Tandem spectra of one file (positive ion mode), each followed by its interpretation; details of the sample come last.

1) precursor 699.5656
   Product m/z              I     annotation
       91.9055              4
      151.8136              2
      201.0341              2
      379.0023              3
      387.2990             51 C22H40N2NaO2+
      399.2987             16 C23H40N2NaO2+
      491.5991              2
      699.5665            100    precursor
Annotation: Tentative composition C41H76N2NaO5+. This ion alone may not settle the call. Estimated probability 0.63. Eluted at 12.1 min.

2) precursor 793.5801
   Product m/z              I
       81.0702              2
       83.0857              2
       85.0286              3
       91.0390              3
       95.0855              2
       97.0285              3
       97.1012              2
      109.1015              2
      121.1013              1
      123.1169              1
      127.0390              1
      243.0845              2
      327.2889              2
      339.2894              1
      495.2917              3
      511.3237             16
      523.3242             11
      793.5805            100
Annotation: Small ions: 127.0390 C6H7O3+, 123.1169 C9H15+, 121.1013 C9H13+, 109.1015 C8H13+, 97.1012 C7H13+, 97.0285 C5H5O2+, 95.0855 C7H11+, 91.0390 C3H7O3+, 85.0286 C4H5O2+, 83.0857 C6H11+, 81.0702 C6H9+. Eluted at 12.2 min.

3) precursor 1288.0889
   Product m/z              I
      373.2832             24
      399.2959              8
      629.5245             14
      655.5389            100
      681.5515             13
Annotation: Tentative composition C78H144N4NaO8+. This ion alone may not settle the call. Some main peaks are unassigned, so the spectrum may be mixed. Eluted at 12.2 min.

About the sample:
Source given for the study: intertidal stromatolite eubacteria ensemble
Instrument: Q Exactive
Study design: Stromatolite samples from an intertidal pool were profiled by LC-MS/MS for natural products. Four subsamples (flags) were extracted, and one bulk extract was separated into C18 flash chromatography fractions.
Preparation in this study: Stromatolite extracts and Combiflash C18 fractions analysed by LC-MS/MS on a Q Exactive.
Sample: setting: intertidal pool
Data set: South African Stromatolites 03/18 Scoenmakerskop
